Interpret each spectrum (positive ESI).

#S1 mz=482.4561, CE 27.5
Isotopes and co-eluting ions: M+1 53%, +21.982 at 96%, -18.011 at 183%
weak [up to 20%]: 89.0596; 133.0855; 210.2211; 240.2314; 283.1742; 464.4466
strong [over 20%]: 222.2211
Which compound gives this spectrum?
Probably Cer 30:1;O2, C30H59NO3, as [M+H]+. RT 15.1 min.
Assigned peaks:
m/z 210.2211 C14H28N+
m/z 222.2211 C15H28N+
m/z 240.2314 C15H30NO+

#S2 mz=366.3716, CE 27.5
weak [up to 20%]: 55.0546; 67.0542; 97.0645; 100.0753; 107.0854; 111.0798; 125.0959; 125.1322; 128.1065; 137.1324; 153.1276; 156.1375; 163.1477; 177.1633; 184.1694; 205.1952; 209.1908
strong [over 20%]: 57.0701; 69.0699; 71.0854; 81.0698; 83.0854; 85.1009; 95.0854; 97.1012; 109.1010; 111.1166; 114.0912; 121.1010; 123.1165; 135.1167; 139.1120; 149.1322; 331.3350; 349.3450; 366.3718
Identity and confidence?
A weak lead: FA 24:1 amide, C24H47NO, [M+H]+. RT 15.1 min.
Assigned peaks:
m/z 55.0546 C4H7+
m/z 57.0701 C4H9+
m/z 67.0542 C5H7+
m/z 69.0699 C5H9+
m/z 71.0854 C5H11+
m/z 81.0698 C6H9+
m/z 83.0854 C6H11+
m/z 85.1009 C6H13+
m/z 95.0854 C7H11+
m/z 97.0645 C6H9O+
m/z 97.1012 C7H13+
m/z 100.0753 C5H10NO+
m/z 107.0854 C8H11+
m/z 109.1010 C8H13+
m/z 111.0798 C7H11O+
m/z 111.1166 C8H15+
m/z 114.0912 C6H12NO+
m/z 121.1010 C9H13+
m/z 123.1165 C9H15+
m/z 125.0959 C8H13O+
m/z 125.1322 C9H17+
m/z 128.1065 C7H14NO+
m/z 135.1167 C10H15+
m/z 137.1324 C10H17+
m/z 139.1120 C9H15O+
m/z 149.1322 C11H17+
m/z 153.1276 C10H17O+
m/z 156.1375 C9H18NO+
m/z 163.1477 C12H19+
m/z 177.1633 C13H21+
m/z 184.1694 C11H22NO+
m/z 331.3350 C24H43+ loss of H2O + NH3
m/z 349.3450 C24H45O+ loss of NH3
m/z 366.3718 C24H48NO+ (precursor)

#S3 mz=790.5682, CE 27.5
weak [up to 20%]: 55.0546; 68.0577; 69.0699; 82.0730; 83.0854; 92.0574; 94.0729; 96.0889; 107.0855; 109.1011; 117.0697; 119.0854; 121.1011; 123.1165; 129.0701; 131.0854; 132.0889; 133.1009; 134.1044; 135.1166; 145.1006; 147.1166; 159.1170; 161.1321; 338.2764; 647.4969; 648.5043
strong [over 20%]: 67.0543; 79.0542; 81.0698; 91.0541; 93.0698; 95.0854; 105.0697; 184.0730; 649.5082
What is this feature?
Low-mass fragments fit 161.1321 C12H17+, 159.1170 C12H15+, 147.1166 C11H15+, 145.1006 C11H13+, 135.1166 C10H15+, 133.1009 C10H13+, 131.0854 C10H11+, 129.0701 C10H9+, 123.1165 C9H15+, 121.1011 C9H13+, 119.0854 C9H11+, 117.0697 C9H9+, 109.1011 C8H13+, 107.0855 C8H11+, 105.0697 C8H9+, 95.0854 C7H11+, 93.0698 C7H9+, 91.0541 C7H7+, 83.0854 C6H11+, 81.0698 C6H9+, 79.0542 C6H7+, 69.0699 C5H9+, 67.0543 C5H7+, 55.0546 C4H7+. Commonly read as 91.0541 (benzyl or tropylium), though other structures fit. The spectrum may be mixed. RT 15.1 min.

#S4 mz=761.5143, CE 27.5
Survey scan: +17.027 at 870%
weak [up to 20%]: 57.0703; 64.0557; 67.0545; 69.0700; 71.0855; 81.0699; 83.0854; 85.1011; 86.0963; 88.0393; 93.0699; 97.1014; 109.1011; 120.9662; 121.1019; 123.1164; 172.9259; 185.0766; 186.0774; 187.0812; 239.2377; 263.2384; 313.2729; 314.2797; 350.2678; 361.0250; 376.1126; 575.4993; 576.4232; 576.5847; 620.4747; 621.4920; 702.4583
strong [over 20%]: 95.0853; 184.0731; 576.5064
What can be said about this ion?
Low-mass fragments fit 123.1164 C9H15+, 109.1011 C8H13+, 95.0853 C7H11+, 85.1011 C6H13+, 83.0854 C6H11+, 81.0699 C6H9+, 71.0855 C5H11+, 69.0700 C5H9+, 67.0545 C5H7+, 57.0703 C4H9+. RT 15.1 min.

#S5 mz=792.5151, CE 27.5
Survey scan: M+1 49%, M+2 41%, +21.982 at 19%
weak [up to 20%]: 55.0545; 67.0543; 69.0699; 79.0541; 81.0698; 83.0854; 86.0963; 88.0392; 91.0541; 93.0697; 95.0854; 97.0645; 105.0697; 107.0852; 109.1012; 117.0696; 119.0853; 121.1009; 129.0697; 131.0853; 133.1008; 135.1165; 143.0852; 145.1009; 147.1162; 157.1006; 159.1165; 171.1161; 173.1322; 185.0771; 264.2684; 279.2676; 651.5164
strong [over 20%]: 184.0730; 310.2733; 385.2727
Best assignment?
Probably PS O-38:7, C44H74NO9P, as [M+H]+. RT 15.1 min.
Assigned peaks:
m/z 67.0543 C5H7+
m/z 69.0699 C5H9+
m/z 79.0541 C6H7+
m/z 81.0698 C6H9+
m/z 86.0963 C5H12N+
m/z 88.0392 C3H6NO2+
m/z 91.0541 C7H7+
m/z 93.0697 C7H9+
m/z 95.0854 C7H11+
m/z 105.0697 C8H9+
m/z 107.0852 C8H11+
m/z 109.1012 C8H13+
m/z 117.0696 C9H9+
m/z 119.0853 C9H11+
m/z 121.1009 C9H13+
m/z 131.0853 C10H11+
m/z 133.1008 C10H13+
m/z 145.1009 C11H13+
m/z 264.2684 C18H34N+
m/z 310.2733 C19H36NO2+
m/z 385.2727 C25H37O3+

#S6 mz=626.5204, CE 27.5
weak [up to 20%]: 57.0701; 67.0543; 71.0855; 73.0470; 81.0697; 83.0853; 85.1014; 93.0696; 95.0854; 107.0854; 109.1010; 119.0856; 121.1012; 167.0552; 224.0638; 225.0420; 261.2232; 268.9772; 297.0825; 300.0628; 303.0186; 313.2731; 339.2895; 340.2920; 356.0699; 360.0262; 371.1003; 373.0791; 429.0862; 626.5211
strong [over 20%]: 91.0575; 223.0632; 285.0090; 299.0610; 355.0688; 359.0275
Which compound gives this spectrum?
Likely siloxane background ion. The spectrum may be mixed. RT 15.1 min.

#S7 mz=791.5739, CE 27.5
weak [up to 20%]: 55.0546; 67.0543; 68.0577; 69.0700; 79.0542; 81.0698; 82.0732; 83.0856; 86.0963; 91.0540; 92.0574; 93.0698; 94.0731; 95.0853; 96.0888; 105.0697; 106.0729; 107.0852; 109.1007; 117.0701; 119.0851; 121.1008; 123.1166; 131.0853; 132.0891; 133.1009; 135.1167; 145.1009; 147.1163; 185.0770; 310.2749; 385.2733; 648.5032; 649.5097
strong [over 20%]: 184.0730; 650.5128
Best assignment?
Low-mass fragments fit 119.0851 C9H11+, 109.1007 C8H13+, 107.0852 C8H11+, 95.0853 C7H11+, 93.0698 C7H9+, 91.0540 C7H7+, 81.0698 C6H9+, 79.0542 C6H7+, 67.0543 C5H7+. The spectrum may be mixed. RT 15.1 min.

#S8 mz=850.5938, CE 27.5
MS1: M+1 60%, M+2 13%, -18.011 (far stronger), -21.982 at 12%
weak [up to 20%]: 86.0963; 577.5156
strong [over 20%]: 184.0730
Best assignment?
Ion C48H85NO9P+, likely [M+H]+ of C48H84NO9P; structure open. Class: Glycerophospholipids. RT 15.2 min.
Assigned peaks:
m/z 86.0963 C5H12N+

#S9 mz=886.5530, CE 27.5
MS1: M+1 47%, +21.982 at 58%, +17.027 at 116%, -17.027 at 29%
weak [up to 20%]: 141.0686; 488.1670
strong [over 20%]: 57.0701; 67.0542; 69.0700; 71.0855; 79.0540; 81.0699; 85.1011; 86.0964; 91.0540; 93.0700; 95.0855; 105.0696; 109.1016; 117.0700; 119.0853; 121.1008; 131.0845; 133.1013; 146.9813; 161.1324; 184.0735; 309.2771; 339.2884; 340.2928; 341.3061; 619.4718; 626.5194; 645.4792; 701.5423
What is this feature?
Low-mass fragments fit 161.1324 C12H17+, 133.1013 C10H13+, 121.1008 C9H13+, 119.0853 C9H11+, 117.0700 C9H9+, 109.1016 C8H13+, 105.0696 C8H9+, 95.0855 C7H11+, 93.0700 C7H9+, 91.0540 C7H7+, 86.0964 C5H12N+, 85.1011 C6H13+, 81.0699 C6H9+, 79.0540 C6H7+, 71.0855 C5H11+, 69.0700 C5H9+, 67.0542 C5H7+, 57.0701 C4H9+. Commonly read as 91.0540 (benzyl or tropylium), though other structures fit. RT 15.2 min.

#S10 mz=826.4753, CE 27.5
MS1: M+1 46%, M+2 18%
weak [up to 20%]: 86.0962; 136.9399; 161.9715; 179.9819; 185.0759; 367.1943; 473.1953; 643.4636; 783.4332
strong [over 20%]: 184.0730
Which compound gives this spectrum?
Probably PE 40:8, C45H74NO8P, as [M+K]+. Another ion of the same compound would help confirm this. RT 15.2 min.
Assigned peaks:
m/z 86.0962 C5H12N+
m/z 179.9819 C2H8KNO4P+

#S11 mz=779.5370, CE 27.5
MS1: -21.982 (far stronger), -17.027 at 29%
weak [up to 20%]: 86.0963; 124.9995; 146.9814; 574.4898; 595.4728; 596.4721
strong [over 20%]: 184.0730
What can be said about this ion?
The ion is C42H78NNaO8P+. Class: Glycerophospholipids. What was isolated is the M+1 isotope of that ion. RT 15.2 min.

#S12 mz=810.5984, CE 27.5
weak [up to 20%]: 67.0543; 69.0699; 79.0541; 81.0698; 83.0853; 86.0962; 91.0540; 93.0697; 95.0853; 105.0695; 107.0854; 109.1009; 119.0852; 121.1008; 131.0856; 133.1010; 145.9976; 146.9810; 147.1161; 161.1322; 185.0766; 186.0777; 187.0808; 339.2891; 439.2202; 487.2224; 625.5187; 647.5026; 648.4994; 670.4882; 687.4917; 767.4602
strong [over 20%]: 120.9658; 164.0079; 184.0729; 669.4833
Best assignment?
Low-mass fragments fit 95.0853 C7H11+, 81.0698 C6H9+, 67.0543 C5H7+. The spectrum may be mixed. RT 15.2 min.

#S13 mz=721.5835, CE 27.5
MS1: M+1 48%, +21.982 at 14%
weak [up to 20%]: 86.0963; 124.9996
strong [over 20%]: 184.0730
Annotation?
Probably SM 34:0;O3, C39H81N2O7P, as [M+H]+. A better scan would help confirm this. RT 15.2 min.

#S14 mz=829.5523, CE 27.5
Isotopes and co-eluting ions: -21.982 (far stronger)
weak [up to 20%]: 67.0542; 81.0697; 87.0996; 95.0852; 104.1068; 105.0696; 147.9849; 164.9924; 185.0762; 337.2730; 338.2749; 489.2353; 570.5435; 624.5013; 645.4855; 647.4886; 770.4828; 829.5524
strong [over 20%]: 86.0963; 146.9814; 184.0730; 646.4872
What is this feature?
Tentative composition C46H80NNaO8P+. What was isolated is the M+1 isotope of that ion. RT 15.2 min.

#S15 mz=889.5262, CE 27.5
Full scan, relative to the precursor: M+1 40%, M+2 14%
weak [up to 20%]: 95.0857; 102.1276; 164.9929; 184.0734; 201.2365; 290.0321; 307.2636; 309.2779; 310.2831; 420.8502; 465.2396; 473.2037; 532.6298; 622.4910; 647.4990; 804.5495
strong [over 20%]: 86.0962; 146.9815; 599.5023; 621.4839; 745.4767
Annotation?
Low-mass fragments fit 102.1276 C6H16N+, 86.0962 C5H12N+. RT 15.2 min.

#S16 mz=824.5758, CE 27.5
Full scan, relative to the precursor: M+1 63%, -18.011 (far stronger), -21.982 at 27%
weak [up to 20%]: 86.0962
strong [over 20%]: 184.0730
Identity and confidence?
Probably PC 38:5;O, C46H82NO9P, as [M+H]+. RT 15.2 min.
Assigned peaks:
m/z 86.0962 C5H12N+

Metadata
Instrument: Thermo Q Exactive Orbitrap
This injection: method: positive mode; run type: pooled QC; genotype: CHCHD10 S55L Het; material: Heart; chromatography: Reversed phase; Imtakt Cadenza CD-C18 (150 x 2.1mm, 3um); treatment: High Fat Diet
Dataset: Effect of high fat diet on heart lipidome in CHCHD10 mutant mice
